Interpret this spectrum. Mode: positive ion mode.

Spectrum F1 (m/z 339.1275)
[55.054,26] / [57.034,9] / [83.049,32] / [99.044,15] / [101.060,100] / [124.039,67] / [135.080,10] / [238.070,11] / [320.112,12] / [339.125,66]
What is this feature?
By mass alone: 135.080 C9H11O+, 124.039 C6H6NO2+, 101.060 C5H9O2+, 99.044 C5H7O2+, 83.049 C5H7O+, 57.034 C3H5O+, 55.054 C4H7+. Observed at 24 s.

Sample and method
Sample origin: Alternaria
MS platform: Q Exactive
Material: fungal culture extract
Time: 3 weeks
Method: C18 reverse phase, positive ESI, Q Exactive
Extract: ethyl acetate
Data set: Chemical and Genetic Fungal Diversity
